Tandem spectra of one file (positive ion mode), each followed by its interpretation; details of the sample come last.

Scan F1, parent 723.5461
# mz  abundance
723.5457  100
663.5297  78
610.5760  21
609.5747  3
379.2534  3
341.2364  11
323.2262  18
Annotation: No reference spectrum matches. Ranked ion formulas (unconfirmed): C41H76N2O6P+ 0.18. RT = 8.9 min

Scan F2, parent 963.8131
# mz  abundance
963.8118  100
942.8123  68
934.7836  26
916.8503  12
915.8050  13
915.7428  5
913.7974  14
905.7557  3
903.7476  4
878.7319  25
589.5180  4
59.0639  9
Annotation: Composition C61H107N2O6+; not identified further. Another ion of the same compound would help confirm this. RT = 10.2 min

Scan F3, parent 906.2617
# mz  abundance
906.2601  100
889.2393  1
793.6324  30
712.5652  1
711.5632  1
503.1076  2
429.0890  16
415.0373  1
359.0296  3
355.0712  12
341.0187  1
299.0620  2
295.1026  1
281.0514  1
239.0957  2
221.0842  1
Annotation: Likely siloxane background ion. This scan alone may not settle the call. RT = 9.4 min

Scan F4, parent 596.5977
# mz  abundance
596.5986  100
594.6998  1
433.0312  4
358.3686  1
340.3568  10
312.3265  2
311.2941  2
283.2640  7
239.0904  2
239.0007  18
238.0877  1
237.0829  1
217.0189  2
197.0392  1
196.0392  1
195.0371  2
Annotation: Tentative composition C38H78NO3+. RT = 9.0 min

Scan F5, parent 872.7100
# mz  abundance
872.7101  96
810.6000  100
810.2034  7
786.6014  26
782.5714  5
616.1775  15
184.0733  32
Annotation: Tentative composition C50H99NO8P+. RT = 8.9 min

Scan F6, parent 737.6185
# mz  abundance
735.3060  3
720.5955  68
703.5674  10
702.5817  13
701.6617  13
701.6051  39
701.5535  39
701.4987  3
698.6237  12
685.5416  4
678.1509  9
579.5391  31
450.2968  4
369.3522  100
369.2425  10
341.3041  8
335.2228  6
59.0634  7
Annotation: Tentative composition C47H81N2O4+. Another ion of the same compound would help confirm this. RT = 9.3 min.
Peak formulas, by exact mass: m/z 720.5955 C47H78NO4+ (NH3 lost) | m/z 702.5817 C47H76NO3+ (H2O + NH3 lost) | m/z 369.3522 C27H45+ | m/z 369.2425 C24H33O3+ | m/z 335.2228 C20H31O4+

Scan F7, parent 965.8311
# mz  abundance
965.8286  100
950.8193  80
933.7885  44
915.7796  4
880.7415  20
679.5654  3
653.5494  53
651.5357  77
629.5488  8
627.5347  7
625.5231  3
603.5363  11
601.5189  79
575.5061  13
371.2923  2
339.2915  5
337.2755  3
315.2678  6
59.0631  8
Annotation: Composition C61H109N2O6+; not identified further. Another ion of the same compound would help confirm this. RT = 10.3 min.
Peak formulas, by exact mass: m/z 965.8286 precursor | m/z 880.7415 C56H98NO6+ (C5H11N lost) | m/z 629.5488 C36H73N2O6+ | m/z 575.5061 C37H67O4+ | m/z 339.2915 C21H39O3+ | m/z 337.2755 C21H37O3+ | m/z 315.2678 C22H35O+

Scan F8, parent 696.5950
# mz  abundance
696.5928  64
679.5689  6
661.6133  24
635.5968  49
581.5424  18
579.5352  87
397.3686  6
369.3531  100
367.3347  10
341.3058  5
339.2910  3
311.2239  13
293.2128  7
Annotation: Ion C45H78NO4+, likely [M+NH4]+ of C45H74O4; structure open. Class: Steroids and steroid derivatives. RT = 9.3 min.
Peak formulas, by exact mass: m/z 696.5928 precursor | m/z 679.5689 C45H75O4+ (NH3 lost) | m/z 579.5352 C37H71O4+ | m/z 397.3686 C25H49O3+ | m/z 369.3531 C27H45+ | m/z 341.3058 C21H41O3+ | m/z 311.2239 C18H31O4+ | m/z 293.2128 C18H29O3+

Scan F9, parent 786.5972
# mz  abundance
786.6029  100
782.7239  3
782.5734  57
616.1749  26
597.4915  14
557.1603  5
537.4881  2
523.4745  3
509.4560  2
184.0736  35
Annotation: Tentative composition C44H85NO8P+. RT = 10.1 min

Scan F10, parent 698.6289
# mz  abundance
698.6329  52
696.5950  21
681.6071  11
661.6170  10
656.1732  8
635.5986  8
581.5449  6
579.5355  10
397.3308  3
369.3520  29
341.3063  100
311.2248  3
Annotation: Tentative composition C42H84NO6+. This scan alone may not settle the call. RT = 9.3 min.
Peak formulas, by exact mass: m/z 698.6329 precursor | m/z 681.6071 C42H81O6+ (NH3 lost) | m/z 635.5986 C41H79O4+ (CH5NO2 lost) | m/z 579.5355 C37H71O4+ | m/z 369.3520 C27H45+ | m/z 341.3063 C21H41O3+

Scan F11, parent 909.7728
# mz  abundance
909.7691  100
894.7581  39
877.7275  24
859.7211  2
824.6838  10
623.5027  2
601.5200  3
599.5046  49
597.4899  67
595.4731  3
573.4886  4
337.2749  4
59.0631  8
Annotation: Tentative composition C57H101N2O6+. Another ion of the same compound would help confirm this. RT = 9.8 min.
Peak formulas, by exact mass: m/z 909.7691 precursor | m/z 597.4899 C39H65O4+ | m/z 337.2749 C21H37O3+

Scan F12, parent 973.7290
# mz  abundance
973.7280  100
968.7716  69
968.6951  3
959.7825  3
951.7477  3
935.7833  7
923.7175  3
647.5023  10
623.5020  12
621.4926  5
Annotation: Composition C63H98NaO6+; not identified further. Another ion of the same compound would help confirm this. RT = 9.9 min

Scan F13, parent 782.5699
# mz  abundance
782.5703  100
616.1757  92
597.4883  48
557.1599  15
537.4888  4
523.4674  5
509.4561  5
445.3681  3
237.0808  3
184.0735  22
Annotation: Tentative composition C44H81NO8P+. RT = 10.1 min

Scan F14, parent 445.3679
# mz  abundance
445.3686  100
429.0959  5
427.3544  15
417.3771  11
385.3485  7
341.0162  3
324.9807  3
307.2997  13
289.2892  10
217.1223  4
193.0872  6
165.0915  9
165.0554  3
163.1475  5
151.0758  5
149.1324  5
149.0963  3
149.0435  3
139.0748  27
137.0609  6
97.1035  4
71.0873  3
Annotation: Composition C29H49O3+; not identified further. This scan alone may not settle the call. RT = 10.1 min

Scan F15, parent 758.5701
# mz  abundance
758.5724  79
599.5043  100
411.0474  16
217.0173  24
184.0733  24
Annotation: Ion C42H81NO8P+, likely [M+H]+ of C42H80NO8P; structure open. Class: Glycerophospholipids. RT = 10.0 min.
Peak formulas, by exact mass: m/z 758.5724 precursor | m/z 599.5043 C39H67O4+ | m/z 184.0733 C5H15NO4P+

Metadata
Organism: Mus musculus
Treatment: control diet (maternal)
Method: QTOF positive mode
Material: plasma
Time: 10.4 months of age
Data set: Metabolomics Workbench ST000779 - GNPS - Lipidomics pilot project for mice exposure to bisphenol A and high fat diets
Keywords: Metabolomics Workbench, ST000779, MS analysis
